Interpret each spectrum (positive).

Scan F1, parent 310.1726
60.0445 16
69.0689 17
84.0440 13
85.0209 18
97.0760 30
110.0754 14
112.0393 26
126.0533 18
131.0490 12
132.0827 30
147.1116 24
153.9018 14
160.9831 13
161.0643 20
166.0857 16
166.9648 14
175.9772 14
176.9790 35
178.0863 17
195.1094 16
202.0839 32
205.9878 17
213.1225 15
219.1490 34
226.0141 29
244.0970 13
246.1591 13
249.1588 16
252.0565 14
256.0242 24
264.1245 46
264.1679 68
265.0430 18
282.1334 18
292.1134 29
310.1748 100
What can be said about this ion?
Mass differences fit CH2O2 to 264.1679. Fragments with one fitting formula: 147.1116 C6H15N2O2+, 112.0393 C5H6NO2+, 97.0760 C5H9N2+, 84.0440 C4H6NO+, 69.0689 C5H9+, 60.0445 C2H6NO+. Possible markers: 84.0440 (glutamate or glutamine fragment).

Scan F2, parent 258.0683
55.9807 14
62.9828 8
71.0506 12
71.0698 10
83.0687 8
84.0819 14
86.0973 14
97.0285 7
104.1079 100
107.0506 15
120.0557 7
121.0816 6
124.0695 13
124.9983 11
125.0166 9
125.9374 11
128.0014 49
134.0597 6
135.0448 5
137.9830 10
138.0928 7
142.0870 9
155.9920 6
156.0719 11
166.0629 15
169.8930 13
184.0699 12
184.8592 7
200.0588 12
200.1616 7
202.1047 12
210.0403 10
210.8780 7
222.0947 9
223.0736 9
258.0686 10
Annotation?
No confident match or formula.

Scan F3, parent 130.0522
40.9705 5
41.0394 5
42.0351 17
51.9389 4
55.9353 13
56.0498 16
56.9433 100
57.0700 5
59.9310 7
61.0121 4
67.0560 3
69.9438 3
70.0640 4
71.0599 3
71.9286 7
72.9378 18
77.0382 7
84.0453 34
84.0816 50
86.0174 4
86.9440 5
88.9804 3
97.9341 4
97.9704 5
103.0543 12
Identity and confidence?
Fragments with one fitting formula: 84.0453 C4H6NO+. Possible markers: 84.0453 (glutamate or glutamine fragment).

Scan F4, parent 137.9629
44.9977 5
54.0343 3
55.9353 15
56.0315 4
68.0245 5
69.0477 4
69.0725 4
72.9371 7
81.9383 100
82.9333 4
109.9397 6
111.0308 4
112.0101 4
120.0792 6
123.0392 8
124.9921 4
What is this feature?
Likely inorganic or metal-containing ion.

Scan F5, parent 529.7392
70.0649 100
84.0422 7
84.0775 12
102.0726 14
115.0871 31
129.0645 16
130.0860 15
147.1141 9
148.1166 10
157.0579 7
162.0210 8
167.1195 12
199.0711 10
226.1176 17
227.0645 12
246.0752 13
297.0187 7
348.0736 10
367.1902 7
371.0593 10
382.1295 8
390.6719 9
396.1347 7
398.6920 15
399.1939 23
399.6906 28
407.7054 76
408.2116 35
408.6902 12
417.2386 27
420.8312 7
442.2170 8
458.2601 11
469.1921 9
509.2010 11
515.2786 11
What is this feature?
Fragments with one fitting formula: 115.0871 C5H11N2O+, 70.0649 C4H8N+. Possible markers: 70.0649 (proline immonium).

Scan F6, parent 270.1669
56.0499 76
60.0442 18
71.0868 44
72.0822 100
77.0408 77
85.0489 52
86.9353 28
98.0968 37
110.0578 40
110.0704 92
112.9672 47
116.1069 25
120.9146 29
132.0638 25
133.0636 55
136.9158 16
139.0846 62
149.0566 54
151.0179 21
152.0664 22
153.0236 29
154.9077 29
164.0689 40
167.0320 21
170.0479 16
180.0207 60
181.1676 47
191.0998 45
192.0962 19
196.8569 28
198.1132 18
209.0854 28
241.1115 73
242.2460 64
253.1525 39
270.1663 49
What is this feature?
Fragments with one fitting formula: 98.0968 C6H12N+, 60.0442 C2H6NO+, 56.0499 C3H6N+.

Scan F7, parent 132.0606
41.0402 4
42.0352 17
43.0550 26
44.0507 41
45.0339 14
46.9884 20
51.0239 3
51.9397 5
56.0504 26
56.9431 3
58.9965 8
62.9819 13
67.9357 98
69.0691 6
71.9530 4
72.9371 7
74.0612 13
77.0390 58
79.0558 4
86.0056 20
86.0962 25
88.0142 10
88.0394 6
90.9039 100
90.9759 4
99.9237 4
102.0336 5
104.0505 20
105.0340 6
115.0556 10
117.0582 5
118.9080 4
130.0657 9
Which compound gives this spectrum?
Fragments with one fitting formula: 69.0691 C5H9+, 56.0504 C3H6N+, 43.0550 C3H7+.

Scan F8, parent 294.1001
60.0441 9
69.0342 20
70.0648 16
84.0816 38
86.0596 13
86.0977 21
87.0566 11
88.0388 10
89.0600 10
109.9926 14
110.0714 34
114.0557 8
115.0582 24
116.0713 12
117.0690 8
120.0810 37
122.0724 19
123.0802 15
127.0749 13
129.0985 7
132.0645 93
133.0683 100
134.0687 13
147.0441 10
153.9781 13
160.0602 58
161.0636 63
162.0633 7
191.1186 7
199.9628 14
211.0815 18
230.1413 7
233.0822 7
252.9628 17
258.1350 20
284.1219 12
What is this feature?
Formula candidates: C11H20NO6S+ 0.51. If right, neutral C11H19NO6S, [M+H]+. Under C11H20NO6S+: assigned ions: 233.0822 C10H17O4S+, 161.0636 C7H13O2S+, 160.0602 C6H10NO4+, 147.0441 C9H7O2+, 133.0683 C6H13OS+, 132.0645 C5H10NO3+, 127.0749 C7H11O2+, 123.0802 C8H11O+, 120.0810 C8H10N+, 117.0690 C9H9+, 116.0713 C5H10NO2+, 115.0582 C6H11S+, 114.0557 C5H8NO2+, 89.0600 C4H9O2+, 88.0388 C3H6NO2+, 86.0596 C4H8NO+, 84.0816 C5H10N+, 70.0648 C4H8N+, 69.0342 C4H5O+, 60.0441 C2H6NO+.

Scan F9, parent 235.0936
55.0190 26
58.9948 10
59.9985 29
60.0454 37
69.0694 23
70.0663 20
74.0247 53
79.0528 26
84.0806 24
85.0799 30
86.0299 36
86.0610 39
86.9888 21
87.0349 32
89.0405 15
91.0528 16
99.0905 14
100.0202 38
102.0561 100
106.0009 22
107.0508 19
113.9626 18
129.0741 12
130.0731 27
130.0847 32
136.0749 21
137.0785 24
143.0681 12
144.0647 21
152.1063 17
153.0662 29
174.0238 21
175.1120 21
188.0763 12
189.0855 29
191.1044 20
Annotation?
Mass differences fit CO2 to 191.1044. Fragments with one fitting formula: 99.0905 C5H11N2+, 86.0610 C4H8NO+, 84.0806 C5H10N+, 74.0247 C2H4NO2+, 69.0694 C5H9+, 60.0454 C2H6NO+, 55.0190 C3H3O+. Possible markers: 84.0806 (lysine or pipecolate immonium).

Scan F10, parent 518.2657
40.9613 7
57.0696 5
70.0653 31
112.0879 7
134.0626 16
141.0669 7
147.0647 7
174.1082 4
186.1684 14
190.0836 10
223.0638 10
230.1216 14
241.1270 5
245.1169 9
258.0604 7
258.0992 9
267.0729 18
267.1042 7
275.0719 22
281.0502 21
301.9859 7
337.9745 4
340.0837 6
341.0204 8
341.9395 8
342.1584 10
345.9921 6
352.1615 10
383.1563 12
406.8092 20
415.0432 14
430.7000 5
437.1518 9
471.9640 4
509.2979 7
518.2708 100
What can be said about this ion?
Fragments with one fitting formula: 70.0653 C4H8N+, 57.0696 C4H9+. Possible markers: 70.0653 (proline immonium).

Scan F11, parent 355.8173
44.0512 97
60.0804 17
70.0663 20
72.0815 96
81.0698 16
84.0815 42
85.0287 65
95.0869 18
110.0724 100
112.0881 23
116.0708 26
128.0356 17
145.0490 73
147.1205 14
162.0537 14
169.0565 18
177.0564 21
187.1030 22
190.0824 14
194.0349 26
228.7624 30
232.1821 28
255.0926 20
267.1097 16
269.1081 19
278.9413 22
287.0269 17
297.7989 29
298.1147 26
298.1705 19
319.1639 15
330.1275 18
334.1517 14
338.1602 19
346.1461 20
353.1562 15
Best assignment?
Fragments with one fitting formula: 116.0708 C5H10NO2+, 85.0287 C4H5O2+, 84.0815 C5H10N+, 81.0698 C6H9+, 72.0815 C4H10N+, 60.0804 C3H10N+. Possible markers: 85.0287 (the acylcarnitine marker), 84.0815 (lysine or pipecolate immonium).

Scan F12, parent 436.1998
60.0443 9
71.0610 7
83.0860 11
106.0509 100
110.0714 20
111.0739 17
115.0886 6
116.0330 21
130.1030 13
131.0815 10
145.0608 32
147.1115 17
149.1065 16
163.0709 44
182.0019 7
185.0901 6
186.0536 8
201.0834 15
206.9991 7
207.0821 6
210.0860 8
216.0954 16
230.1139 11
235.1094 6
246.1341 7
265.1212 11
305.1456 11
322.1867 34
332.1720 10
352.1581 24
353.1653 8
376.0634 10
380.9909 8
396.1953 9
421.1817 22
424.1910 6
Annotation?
Fragments with one fitting formula: 147.1115 C6H15N2O2+, 116.0330 C4H6NO3+, 83.0860 C6H11+, 71.0610 C3H7N2+, 60.0443 C2H6NO+.

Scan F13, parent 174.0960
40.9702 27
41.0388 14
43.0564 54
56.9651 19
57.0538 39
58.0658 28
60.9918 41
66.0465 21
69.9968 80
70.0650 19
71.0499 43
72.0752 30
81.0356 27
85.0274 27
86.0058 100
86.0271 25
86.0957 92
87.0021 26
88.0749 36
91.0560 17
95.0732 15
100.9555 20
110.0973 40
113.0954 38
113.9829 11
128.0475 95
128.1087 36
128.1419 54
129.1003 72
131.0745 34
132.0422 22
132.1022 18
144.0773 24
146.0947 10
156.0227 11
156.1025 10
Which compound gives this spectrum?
Fragments with one fitting formula: 110.0973 C7H12N+, 86.0957 C5H12N+, 71.0499 C4H7O+, 70.0650 C4H8N+, 58.0658 C3H8N+, 41.0388 C3H5+. Possible markers: 86.0957 (leucine or isoleucine immonium), 70.0650 (proline immonium).

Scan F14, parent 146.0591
56.0498 25
57.9352 42
58.0660 4
58.9949 5
60.9394 4
60.9869 7
67.9345 9
70.0663 4
72.9377 9
73.0272 16
75.0241 6
77.0409 10
82.0648 10
83.0500 15
84.0447 14
89.9060 5
90.0458 9
90.9064 5
91.0536 67 C7H7+
100.0213 26
100.1108 11
100.9571 10
118.0652 37 C8H8N+
118.9808 13
128.0496 100 C9H6N+
146.0595 48 C9H8NO+ (precursor)
Annotation?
Ion formula probably C9H8NO+. Likely class: Quinolines and derivatives.

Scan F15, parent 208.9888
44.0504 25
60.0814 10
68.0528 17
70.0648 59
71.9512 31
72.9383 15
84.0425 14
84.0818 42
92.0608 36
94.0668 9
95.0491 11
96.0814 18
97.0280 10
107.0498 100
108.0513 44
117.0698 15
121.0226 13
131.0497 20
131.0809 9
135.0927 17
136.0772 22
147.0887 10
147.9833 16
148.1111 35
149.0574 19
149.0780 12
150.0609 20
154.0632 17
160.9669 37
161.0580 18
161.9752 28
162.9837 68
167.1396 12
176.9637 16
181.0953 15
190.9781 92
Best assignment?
Mass differences fit H2O to 190.9781, CH2O2 to 162.9837.

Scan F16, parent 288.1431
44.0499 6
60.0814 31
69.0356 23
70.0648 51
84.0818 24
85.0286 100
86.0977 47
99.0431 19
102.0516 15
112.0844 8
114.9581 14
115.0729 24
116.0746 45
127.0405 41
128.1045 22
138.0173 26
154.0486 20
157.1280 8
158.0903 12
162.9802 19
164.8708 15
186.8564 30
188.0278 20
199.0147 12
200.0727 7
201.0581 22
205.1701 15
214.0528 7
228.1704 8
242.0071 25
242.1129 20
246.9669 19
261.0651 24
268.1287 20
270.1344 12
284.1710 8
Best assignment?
Fragments with one fitting formula: 85.0286 C4H5O2+, 84.0818 C5H10N+, 70.0648 C4H8N+, 60.0814 C3H10N+, 44.0499 C2H6N+. Possible markers: 85.0286 (the acylcarnitine marker), 84.0818 (lysine or pipecolate immonium), 70.0648 (proline immonium).

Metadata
Organism: Homo sapiens
Instrument: 6545 Q-TOF LC/MS
Study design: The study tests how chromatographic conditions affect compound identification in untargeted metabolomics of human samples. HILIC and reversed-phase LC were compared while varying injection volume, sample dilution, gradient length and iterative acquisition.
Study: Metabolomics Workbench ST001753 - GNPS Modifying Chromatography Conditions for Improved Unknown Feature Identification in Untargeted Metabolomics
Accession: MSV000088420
